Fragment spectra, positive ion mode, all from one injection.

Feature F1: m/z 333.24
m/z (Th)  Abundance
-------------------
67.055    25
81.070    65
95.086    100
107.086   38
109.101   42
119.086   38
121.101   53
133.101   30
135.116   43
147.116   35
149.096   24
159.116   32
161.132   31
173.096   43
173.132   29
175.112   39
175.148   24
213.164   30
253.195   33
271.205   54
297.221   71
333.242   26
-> Small ions: 119.086 C9H11+, 109.101 C8H13+, 107.086 C8H11+, 95.086 C7H11+, 81.070 C6H9+, 67.055 C5H7+. No formula scored well. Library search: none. Elutes at 3.5 min.

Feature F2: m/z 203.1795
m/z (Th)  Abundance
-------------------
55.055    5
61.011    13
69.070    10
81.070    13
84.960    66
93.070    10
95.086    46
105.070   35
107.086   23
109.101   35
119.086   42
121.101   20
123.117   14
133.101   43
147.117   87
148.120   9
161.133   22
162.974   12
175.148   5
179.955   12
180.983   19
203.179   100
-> Small ions: 161.133 C12H17+, 147.117 C11H15+, 123.117 C9H15+, 119.086 C9H11+, 109.101 C8H13+, 107.086 C8H11+, 105.070 C8H9+, 95.086 C7H11+, 93.070 C7H9+, 81.070 C6H9+. No formula scored well. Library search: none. Elutes at 1.5 min.

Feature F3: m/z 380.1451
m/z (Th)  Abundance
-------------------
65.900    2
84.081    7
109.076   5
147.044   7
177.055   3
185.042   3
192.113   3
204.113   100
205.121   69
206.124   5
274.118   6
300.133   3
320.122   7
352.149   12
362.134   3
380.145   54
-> Small ions: 84.081 C5H10N+. No formula scored well. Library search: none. Elutes at 1.5 min.

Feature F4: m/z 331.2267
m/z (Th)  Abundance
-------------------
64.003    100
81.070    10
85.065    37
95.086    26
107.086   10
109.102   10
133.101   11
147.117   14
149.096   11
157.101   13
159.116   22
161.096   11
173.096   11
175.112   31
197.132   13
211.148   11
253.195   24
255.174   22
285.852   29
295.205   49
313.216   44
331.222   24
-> Small ions: 149.096 C10H13O+, 147.117 C11H15+, 109.102 C8H13+, 107.086 C8H11+, 95.086 C7H11+, 85.065 C5H9O+, 81.070 C6H9+. No formula scored well. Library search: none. Elutes at 3.8 min.

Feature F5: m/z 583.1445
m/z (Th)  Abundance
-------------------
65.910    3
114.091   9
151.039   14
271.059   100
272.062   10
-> Small ions: 151.039 C8H7O3+, 114.091 C6H12NO+. No formula scored well. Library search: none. Elutes at 2.9 min.

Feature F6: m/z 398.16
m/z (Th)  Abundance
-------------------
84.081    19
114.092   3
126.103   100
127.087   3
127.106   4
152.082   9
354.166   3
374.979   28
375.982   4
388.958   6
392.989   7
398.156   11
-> Small ions: 152.082 C7H10N3O+, 126.103 C6H12N3+, 84.081 C5H10N+. Commonly read as 84.081 (lysine or pipecolate immonium), though other structures fit. No formula scored well. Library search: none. Elutes at 2.2 min.

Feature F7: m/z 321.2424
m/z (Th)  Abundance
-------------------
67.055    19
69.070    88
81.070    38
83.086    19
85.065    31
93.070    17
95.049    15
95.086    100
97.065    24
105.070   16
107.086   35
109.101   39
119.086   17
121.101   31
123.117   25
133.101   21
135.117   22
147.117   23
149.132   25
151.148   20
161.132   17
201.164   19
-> Small ions: 161.132 C12H17+, 151.148 C11H19+, 147.117 C11H15+, 123.117 C9H15+, 119.086 C9H11+, 109.101 C8H13+, 107.086 C8H11+, 105.070 C8H9+, 97.065 C6H9O+, 95.086 C7H11+, 95.049 C6H7O+, 93.070 C7H9+, 85.065 C5H9O+, 83.086 C6H11+, 81.070 C6H9+. No formula scored well. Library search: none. Elutes at 3.8 min.

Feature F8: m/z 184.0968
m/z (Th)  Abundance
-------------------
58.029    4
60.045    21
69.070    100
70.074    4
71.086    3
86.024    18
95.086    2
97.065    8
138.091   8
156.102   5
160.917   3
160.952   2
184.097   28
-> Small ions: 156.102 C8H14NO2+, 138.091 C8H12NO+, 97.065 C6H9O+, 86.024 C3H4NO2+. No formula scored well. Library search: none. Elutes at 1.4 min.

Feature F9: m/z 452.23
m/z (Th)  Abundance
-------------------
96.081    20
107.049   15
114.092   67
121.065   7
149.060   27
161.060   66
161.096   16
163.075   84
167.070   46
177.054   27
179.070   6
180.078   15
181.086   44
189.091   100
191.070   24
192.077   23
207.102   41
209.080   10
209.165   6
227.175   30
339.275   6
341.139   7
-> Small ions: 121.065 C8H9O+, 114.092 C6H12NO+, 107.049 C7H7O+, 96.081 C6H10N+. No formula scored well. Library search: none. Elutes at 1.7 min.

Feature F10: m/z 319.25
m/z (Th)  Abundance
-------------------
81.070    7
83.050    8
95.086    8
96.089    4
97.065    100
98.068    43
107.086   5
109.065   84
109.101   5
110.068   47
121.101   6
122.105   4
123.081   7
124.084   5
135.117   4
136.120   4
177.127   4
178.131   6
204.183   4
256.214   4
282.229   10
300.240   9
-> Small ions: 109.101 C8H13+, 109.065 C7H9O+, 97.065 C6H9O+, 95.086 C7H11+, 83.050 C5H7O+, 81.070 C6H9+. No formula scored well. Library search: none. Elutes at 4.7 min.

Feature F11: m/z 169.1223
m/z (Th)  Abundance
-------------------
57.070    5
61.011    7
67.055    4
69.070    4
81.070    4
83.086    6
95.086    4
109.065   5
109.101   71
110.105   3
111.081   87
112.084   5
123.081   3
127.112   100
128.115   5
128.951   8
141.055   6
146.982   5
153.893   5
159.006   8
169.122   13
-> Small ions: 127.112 C8H15O+, 111.081 C7H11O+, 109.101 C8H13+, 83.086 C6H11+. No formula scored well. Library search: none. Elutes at 2.2 min.

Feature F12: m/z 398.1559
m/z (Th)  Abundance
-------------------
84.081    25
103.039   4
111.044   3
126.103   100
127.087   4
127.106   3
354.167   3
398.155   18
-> Small ions: 126.103 C6H12N3+, 84.081 C5H10N+. Commonly read as 84.081 (lysine or pipecolate immonium), though other structures fit. No formula scored well. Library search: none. Elutes at 1.7 min.

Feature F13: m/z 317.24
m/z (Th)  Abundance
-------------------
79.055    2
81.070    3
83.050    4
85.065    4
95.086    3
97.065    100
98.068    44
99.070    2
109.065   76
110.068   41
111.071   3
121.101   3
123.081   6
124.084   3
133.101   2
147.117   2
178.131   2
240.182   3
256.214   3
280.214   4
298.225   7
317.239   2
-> Small ions: 109.065 C7H9O+, 97.065 C6H9O+. No formula scored well. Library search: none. Elutes at 5.2 min.

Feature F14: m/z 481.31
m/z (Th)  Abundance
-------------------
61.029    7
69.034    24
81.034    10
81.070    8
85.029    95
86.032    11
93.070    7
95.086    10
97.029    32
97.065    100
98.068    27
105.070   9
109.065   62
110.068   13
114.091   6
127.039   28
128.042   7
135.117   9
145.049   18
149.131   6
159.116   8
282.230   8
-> Small ions: 127.039 C6H7O3+, 114.091 C6H12NO+, 109.065 C7H9O+, 105.070 C8H9+, 97.065 C6H9O+, 97.029 C5H5O2+, 95.086 C7H11+, 93.070 C7H9+, 85.029 C4H5O2+, 81.070 C6H9+, 81.034 C5H5O+, 69.034 C4H5O+, 61.029 C2H5O2+. No formula scored well. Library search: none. Elutes at 3.5 min.

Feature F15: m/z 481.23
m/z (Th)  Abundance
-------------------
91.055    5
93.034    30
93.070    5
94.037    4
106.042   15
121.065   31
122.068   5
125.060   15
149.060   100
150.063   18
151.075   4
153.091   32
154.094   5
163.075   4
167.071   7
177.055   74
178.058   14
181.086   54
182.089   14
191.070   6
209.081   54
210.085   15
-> Small ions: 167.071 C9H11O3+, 125.060 C7H9O2+, 121.065 C8H9O+, 93.070 C7H9+, 93.034 C6H5O+. No formula scored well. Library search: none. Elutes at 1.9 min.

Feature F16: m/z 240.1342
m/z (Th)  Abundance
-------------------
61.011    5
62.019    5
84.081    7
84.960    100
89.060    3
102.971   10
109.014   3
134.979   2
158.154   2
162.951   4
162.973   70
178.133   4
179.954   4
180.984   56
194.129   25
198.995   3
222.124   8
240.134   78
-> Small ions: 84.081 C5H10N+. No formula scored well. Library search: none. Elutes at 1.0 min.

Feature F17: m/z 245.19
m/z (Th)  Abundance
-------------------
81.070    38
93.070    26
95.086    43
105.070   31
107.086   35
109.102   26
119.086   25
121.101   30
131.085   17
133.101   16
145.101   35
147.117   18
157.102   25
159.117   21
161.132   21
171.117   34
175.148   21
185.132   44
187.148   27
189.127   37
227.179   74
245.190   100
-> Small ions: 171.117 C13H15+, 161.132 C12H17+, 159.117 C12H15+, 157.102 C12H13+, 147.117 C11H15+, 145.101 C11H13+, 131.085 C10H11+, 119.086 C9H11+, 109.102 C8H13+, 107.086 C8H11+, 105.070 C8H9+, 95.086 C7H11+, 93.070 C7H9+, 81.070 C6H9+. No formula scored well. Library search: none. Elutes at 4.4 min.

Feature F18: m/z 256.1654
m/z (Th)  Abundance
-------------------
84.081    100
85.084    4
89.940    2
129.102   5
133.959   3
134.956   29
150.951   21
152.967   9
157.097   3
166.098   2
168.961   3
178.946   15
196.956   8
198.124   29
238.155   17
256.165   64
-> Small ions: 84.081 C5H10N+. Commonly read as 84.081 (lysine or pipecolate immonium), though other structures fit. No formula scored well. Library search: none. Elutes at 1.5 min.

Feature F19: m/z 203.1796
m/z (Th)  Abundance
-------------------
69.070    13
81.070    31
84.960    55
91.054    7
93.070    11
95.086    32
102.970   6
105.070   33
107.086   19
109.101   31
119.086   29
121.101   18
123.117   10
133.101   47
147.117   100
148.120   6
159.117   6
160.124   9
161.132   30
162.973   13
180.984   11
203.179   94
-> Small ions: 161.132 C12H17+, 159.117 C12H15+, 147.117 C11H15+, 123.117 C9H15+, 119.086 C9H11+, 109.101 C8H13+, 107.086 C8H11+, 105.070 C8H9+, 95.086 C7H11+, 93.070 C7H9+, 91.054 C7H7+, 81.070 C6H9+, 69.070 C5H9+. No formula scored well. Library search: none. Elutes at 2.7 min.

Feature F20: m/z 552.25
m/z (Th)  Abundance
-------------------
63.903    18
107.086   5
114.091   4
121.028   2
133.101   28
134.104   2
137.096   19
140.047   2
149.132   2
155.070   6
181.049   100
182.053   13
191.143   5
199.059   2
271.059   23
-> Best ion formula, uncertain: C28H39O11+. What was isolated is the M+1 isotope of that ion. Elutes at 2.9 min.

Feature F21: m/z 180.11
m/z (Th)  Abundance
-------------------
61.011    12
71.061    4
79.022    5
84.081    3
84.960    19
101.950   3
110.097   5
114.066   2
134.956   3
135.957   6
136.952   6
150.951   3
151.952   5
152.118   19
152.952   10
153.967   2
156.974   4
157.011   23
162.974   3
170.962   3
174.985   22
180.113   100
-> Small ions: 114.066 C4H8N3O+, 110.097 C7H12N+, 84.081 C5H10N+, 71.061 C3H7N2+. Commonly read as 84.081 (lysine or pipecolate immonium), though other structures fit. No formula scored well. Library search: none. Elutes at 1.0 min.

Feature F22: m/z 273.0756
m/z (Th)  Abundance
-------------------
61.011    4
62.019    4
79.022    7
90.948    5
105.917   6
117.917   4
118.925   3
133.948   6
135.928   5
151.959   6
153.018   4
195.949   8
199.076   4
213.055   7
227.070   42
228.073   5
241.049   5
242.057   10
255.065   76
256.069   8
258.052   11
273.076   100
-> No formula scored well. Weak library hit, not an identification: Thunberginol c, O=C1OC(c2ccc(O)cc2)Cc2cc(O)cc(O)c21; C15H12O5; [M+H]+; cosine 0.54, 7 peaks. Elutes at 2.3 min.

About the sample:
Species: Euphorbiaceae
Instrument: Q-Exactive Plus
Preparation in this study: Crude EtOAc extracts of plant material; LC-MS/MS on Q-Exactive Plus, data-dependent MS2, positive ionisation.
Material: plant crude extract
Setting: New Caledonia
Extract: ethyl acetate
Method: Q-Exactive Plus, ddMS2, positive mode
Dataset: New Caledonian Euphorbiaceae part2
Accession: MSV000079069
